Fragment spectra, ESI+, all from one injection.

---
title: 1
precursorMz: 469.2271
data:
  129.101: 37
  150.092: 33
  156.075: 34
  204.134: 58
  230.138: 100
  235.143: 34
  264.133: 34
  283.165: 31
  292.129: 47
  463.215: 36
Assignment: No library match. No confident formula. Low-mass fragments fit 150.092 C9H12NO+. Retention time: 33 s.

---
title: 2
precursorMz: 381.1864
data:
  132.101: 25  # C6H14NO2+
  138.055: 24  # C7H8NO2+
  173.127: 27
  175.118: 15
  201.122: 25  # C9H17N2O3+
  204.087: 20  # C8H14NO5+
  251.138: 20  # C13H19N2O3+
  297.143: 100  # C14H21N2O5+ (CH8O4 lost)
  298.146: 17
  327.154: 21  # C15H23N2O6+ (3 H2O lost)
Assignment: Ion C15H29N2O9+, likely [M+H]+ of C15H28N2O9; structure open. Confidence 0.83. Retention time: 36 s.

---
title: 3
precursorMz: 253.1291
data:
  70.066: 10  # C4H8N+
  84.082: 26
  85.085: 6
  103.053: 7  # C8H7+
  110.072: 100  # C5H8N3+
  111.073: 6
  120.081: 22
  130.064: 7  # C9H8N+
  156.077: 56  # C6H10N3O2+ (C5H7NO lost)
  171.093: 6
Assignment: Tentatively Pro-His, O=C(O)C(Cc1cnc[nH]1)NC(=O)C1CCCN1 or a related isomer (C11H16N4O3, [M+H]+). Confidence 0.67. Retention time: 37 s.
Possible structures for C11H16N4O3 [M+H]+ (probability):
  0.67 Pro-His, O=C(O)C(Cc1cnc[nH]1)NC(=O)C1CCCN1
  0.07 Histidylproline, NC(Cc1c[nH]cn1)C(=O)N1CCCC1C(=O)O
  0.26 something else

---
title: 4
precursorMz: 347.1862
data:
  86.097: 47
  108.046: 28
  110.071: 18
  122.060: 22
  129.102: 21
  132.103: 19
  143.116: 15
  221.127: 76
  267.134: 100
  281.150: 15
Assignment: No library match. No confident formula. Low-mass fragments fit 122.060 C7H8NO+, 110.071 C5H8N3+, 86.097 C5H12N+. Commonly read as 110.071 (histidine immonium), 86.097 (leucine or isoleucine immonium), though other structures fit. Retention time: 44 s.

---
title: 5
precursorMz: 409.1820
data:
  120.081: 39
  136.075: 49  # C8H10NO+
  182.062: 38
  187.106: 33
  212.090: 36
  245.113: 51  # C10H17N2O5+
  248.093: 38
  279.134: 34  # C14H19N2O4+
  325.139: 84  # C15H21N2O6+ (CH8O4 lost)
  327.136: 100
Assignment: Best ion formula, uncertain: C16H29N2O10+. The call may need more than this one scan. Confidence 0.52. Retention time: 44 s.

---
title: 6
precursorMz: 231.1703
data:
  69.071: 11
  72.084: 3
  84.082: 3
  85.030: 16
  86.097: 100  # C5H12N+
  87.102: 3
  110.072: 9
  118.086: 3
  144.104: 2
  156.077: 5
Assignment: Ion C11H23N2O3+, likely [M+H]+ of C11H22N2O3; structure open. Class: Carboxylic acids and derivatives. This scan alone may not settle the call. Confidence 0.92. Retention time: 45 s.

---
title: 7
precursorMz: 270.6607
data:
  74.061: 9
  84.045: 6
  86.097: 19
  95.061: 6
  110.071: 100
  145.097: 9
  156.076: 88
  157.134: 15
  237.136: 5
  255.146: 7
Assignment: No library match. No confident formula. Retention time: 45 s.

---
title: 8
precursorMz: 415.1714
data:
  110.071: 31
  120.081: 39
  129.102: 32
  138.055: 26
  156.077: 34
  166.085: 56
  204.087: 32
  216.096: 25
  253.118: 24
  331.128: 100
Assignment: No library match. No confident formula. Neutral losses: C6H10O5 to 253.118. Low-mass fragments fit 156.077 C6H10N3O2+, 138.055 C7H8NO2+, 110.071 C5H8N3+. Commonly read as 110.071 (histidine immonium), though other structures fit. Retention time: 46 s.

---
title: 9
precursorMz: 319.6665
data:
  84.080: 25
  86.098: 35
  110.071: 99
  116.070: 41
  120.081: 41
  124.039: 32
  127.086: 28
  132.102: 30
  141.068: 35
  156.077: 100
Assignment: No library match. No confident formula. Low-mass fragments fit 110.071 C5H8N3+. Commonly read as 110.071 (histidine immonium), though other structures fit. Retention time: 49 s.

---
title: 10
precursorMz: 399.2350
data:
  116.070: 23  # C5H10NO2+
  122.060: 25  # C7H8NO+
  158.092: 37  # C6H12N3O2+
  166.086: 33  # C9H12NO2+
  170.081: 28  # C8H12NO3+
  175.119: 34  # C6H15N4O2+
  188.091: 45  # C8H14NO4+
  197.128: 65  # C10H17N2O2+
  315.133: 60
  399.235: 100  # C17H31N6O5+ (precursor)
Assignment: [M+H]+ of C17H30N6O5; probably Pyroglutamylisoleucylarginine, CCC(C)C(NC(=O)C1CCC(=O)N1)C(=O)NC(CCCN=C(N)N)C(=O)O or a near isomer. Confidence 0.84. Retention time: 52 s.
Possible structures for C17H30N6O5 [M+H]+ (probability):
  0.42 Pyroglutamylisoleucylarginine, CCC(C)C(NC(=O)C1CCC(=O)N1)C(=O)NC(CCCN=C(N)N)C(=O)O
  0.34 CC(C)CC(NC(=O)C1CCC(=O)N1)C(=O)NC(CCCN=C(N)N)C(=O)O
  0.24 something else

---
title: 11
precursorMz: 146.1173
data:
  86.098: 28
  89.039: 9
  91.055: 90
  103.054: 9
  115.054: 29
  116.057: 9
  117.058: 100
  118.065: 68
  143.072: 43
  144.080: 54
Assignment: The ion is C7H16NO2+. Some main peaks are unassigned, so the spectrum may be mixed. Retention time: 54 s.

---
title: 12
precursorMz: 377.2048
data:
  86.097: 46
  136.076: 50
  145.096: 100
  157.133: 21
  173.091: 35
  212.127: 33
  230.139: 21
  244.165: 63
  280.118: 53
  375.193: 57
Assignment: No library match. No confident formula. Low-mass fragments fit 157.133 C8H17N2O+, 136.076 C8H10NO+. Commonly read as 136.076 (tyrosine immonium), though other structures fit. Retention time: 58 s.

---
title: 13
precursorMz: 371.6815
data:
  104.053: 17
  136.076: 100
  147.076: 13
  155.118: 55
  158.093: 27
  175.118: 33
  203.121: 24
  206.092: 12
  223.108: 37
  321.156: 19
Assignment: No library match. No confident formula. Low-mass fragments fit 155.118 C8H15N2O+, 147.076 C5H11N2O3+, 136.076 C8H10NO+. Commonly read as 136.076 (tyrosine immonium), though other structures fit. Retention time: 60 s.

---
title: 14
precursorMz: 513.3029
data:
  84.083: 5
  129.102: 100
  130.105: 7
  169.098: 6  # C8H13N2O2+
  186.124: 81  # C8H16N3O2+
  187.125: 8
  215.139: 41  # C10H19N2O3+
  281.161: 12  # C13H21N4O3+
  299.171: 9  # C13H23N4O4+
  513.302: 15  # C23H41N6O7+ (precursor)
Assignment: Ion C23H41N6O7+, likely [M+H]+ of C23H40N6O7; structure open. Confidence 0.80. Retention time: 63 s.
Possible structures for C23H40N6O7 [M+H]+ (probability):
  0.13 CC(=O)NC(C)C(=O)NCC(=O)NC(CCCCN)C(=O)N1CCCC1C(=O)NC(C(=O)O)C(C)C (in silico)
  0.87 something else

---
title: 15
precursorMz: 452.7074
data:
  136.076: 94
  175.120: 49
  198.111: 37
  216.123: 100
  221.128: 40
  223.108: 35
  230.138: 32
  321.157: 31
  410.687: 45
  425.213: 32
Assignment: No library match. No confident formula. Retention time: 66 s.

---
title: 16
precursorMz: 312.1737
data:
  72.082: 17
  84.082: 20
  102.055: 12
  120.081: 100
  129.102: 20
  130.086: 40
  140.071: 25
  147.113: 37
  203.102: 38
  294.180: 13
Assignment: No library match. No confident formula. Low-mass fragments fit 147.113 C6H15N2O2+, 140.071 C7H10NO2+, 130.086 C6H12NO2+, 102.055 C4H8NO2+. Retention time: 68 s.

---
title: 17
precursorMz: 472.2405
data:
  86.097: 17  # C5H12N+
  127.088: 18
  155.081: 100  # C7H11N2O2+
  183.113: 32  # C9H15N2O2+
  201.123: 46  # C9H17N2O3+
  216.124: 15
  229.119: 51  # C10H17N2O4+
  260.090: 18  # C11H16O7+•
  268.169: 16  # C18H22NO+
  472.241: 16  # C20H34N5O8+ (precursor)
Assignment: Best ion formula, uncertain: C20H34N5O8+. Confidence 0.54. Retention time: 70 s.

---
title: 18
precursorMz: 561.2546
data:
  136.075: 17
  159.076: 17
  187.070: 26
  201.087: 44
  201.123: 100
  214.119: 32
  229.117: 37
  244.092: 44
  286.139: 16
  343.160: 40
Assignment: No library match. No confident formula. Low-mass fragments fit 159.076 C6H11N2O3+. Retention time: 70 s.

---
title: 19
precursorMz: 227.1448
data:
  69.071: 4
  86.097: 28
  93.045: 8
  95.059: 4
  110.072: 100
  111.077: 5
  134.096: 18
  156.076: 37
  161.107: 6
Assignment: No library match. No confident formula. Retention time: 75 s.

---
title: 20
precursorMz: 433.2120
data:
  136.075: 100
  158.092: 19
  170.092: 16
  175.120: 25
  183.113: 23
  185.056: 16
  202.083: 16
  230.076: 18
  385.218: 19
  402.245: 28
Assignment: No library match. No confident formula. Low-mass fragments fit 170.092 C7H12N3O2+, 158.092 C6H12N3O2+, 136.075 C8H10NO+. Commonly read as 136.075 (tyrosine immonium), though other structures fit. Retention time: 76 s.

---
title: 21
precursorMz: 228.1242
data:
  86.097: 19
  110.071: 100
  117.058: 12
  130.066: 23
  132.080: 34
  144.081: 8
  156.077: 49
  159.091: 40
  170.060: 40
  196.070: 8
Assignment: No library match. No confident formula. Low-mass fragments fit 159.091 C10H11N2+, 110.071 C5H8N3+. Commonly read as 159.091 (tryptophan immonium), 110.071 (histidine immonium), though other structures fit. Retention time: 85 s.

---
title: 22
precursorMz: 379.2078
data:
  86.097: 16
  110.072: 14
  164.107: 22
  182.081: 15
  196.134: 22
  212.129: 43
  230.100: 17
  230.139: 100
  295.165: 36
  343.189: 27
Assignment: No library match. No confident formula. Low-mass fragments fit 164.107 C10H14NO+. Retention time: 91 s.

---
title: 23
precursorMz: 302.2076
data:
  70.067: 21
  86.097: 100  # C5H12N+
  110.071: 15  # C5H8N3+
  120.081: 8
  129.101: 10
  130.093: 8
  156.076: 9  # C6H10N3O2+
  189.124: 8  # C8H17N2O3+
  199.178: 16
  229.155: 16  # C11H21N2O3+ (C3H7NO lost)
Assignment: Best ion formula, uncertain: C14H28N3O4+. Confidence 0.56. Retention time: 92 s.
Possible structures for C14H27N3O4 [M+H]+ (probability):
  0.09 Leu-Gly-Ile, CCC(C)C(NC(=O)CNC(=O)C(N)CC(C)C)C(=O)O
  0.06 Ile-Gly-Ile, CCC(C)C(N)C(=O)NCC(=O)NC(C(=O)O)C(C)CC
  0.06 Ile-Ile-Gly, CCC(C)C(N)C(=O)NC(C(=O)NCC(=O)O)C(C)CC
  0.04 Ile-Leu-Gly, CCC(C)C(N)C(=O)NC(CC(C)C)C(=O)NCC(=O)O
  0.75 something else

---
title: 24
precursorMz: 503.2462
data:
  129.064: 12
  132.100: 14
  143.117: 19  # C7H15N2O+
  159.076: 55  # C6H11N2O3+
  187.071: 89  # C7H11N2O4+
  188.073: 10
  189.123: 36  # C8H17N2O3+
  244.092: 100  # C9H14N3O5+
  245.095: 11
  299.169: 13  # C12H27O8+
Assignment: Ion C20H35N6O9+, likely [M+H]+ of C20H34N6O9; structure open. Confidence 0.75. Retention time: 94 s.

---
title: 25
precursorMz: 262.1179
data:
  103.054: 13  # C8H7+
  118.065: 4
  120.081: 100
  121.085: 3
  130.066: 3
  132.081: 6  # C9H10N+
  144.082: 5  # C10H10N+
  146.060: 18  # C9H8NO+
  159.092: 8  # C10H11N2+
  188.071: 20  # C11H10NO2+ (C2H6N2O lost)
Assignment: Tentatively Glycyl-tryptophan, NCC(=O)NC(Cc1c[nH]c2ccccc12)C(=O)O or a related isomer (C13H15N3O3, [M+H]+). Confidence 0.68. Retention time: 98 s.
Possible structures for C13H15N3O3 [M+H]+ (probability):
  0.68 Glycyl-tryptophan, NCC(=O)NC(Cc1c[nH]c2ccccc12)C(=O)O
  0.32 something else

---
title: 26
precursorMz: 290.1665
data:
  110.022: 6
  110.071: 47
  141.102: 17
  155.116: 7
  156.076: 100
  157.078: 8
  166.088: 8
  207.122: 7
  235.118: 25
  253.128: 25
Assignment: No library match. No confident formula. Low-mass fragments fit 110.071 C5H8N3+. Commonly read as 110.071 (histidine immonium), though other structures fit. Retention time: 106 s.

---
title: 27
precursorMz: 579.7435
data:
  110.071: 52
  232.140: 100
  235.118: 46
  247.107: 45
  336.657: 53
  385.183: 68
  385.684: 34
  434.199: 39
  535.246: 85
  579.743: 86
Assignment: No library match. No confident formula. Low-mass fragments fit 110.071 C5H8N3+. Commonly read as 110.071 (histidine immonium), though other structures fit. Retention time: 110 s.

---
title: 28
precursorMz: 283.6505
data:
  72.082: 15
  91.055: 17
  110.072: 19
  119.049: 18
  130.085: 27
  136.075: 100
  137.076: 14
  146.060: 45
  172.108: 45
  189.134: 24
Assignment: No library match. No confident formula. Retention time: 112 s.

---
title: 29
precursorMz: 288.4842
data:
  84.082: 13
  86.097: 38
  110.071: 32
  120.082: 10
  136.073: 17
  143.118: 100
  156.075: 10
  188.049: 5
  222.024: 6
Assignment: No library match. No confident formula. Low-mass fragments fit 86.097 C5H12N+. Commonly read as 86.097 (leucine or isoleucine immonium), though other structures fit. Retention time: 126 s.

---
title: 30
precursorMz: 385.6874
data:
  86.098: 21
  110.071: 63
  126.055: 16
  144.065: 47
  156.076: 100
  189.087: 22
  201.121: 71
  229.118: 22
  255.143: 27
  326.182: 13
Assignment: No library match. No confident formula. Low-mass fragments fit 144.065 C6H10NO3+, 126.055 C6H8NO2+, 110.071 C5H8N3+. Commonly read as 110.071 (histidine immonium), though other structures fit. Retention time: 129 s.

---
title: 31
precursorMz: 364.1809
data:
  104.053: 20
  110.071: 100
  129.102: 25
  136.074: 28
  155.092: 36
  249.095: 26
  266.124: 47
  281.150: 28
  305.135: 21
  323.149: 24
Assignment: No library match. No confident formula. Low-mass fragments fit 110.071 C5H8N3+. Commonly read as 110.071 (histidine immonium), though other structures fit. Retention time: 134 s.

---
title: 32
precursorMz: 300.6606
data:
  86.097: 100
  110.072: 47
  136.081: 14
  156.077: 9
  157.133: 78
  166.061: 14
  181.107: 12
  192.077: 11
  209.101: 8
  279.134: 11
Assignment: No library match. No confident formula. Low-mass fragments fit 86.097 C5H12N+. Commonly read as 86.097 (leucine or isoleucine immonium), though other structures fit. Retention time: 136 s.

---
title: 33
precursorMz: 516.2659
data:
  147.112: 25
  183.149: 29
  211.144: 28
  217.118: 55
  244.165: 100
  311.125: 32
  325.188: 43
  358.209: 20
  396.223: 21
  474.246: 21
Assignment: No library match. No confident formula. Low-mass fragments fit 147.112 C6H15N2O2+. Retention time: 138 s.

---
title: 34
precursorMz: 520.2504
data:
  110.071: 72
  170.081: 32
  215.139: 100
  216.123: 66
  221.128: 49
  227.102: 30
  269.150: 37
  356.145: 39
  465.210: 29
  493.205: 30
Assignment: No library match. Tentative formulas, best first: C22H38N3O11+ 0.33. Low-mass fragments fit 170.081 C8H12NO3+, 110.071 C5H8N3+. Commonly read as 110.071 (histidine immonium), though other structures fit. Retention time: 141 s.

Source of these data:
Organism or sample type: Mus musculus
Instrument: impact
Method: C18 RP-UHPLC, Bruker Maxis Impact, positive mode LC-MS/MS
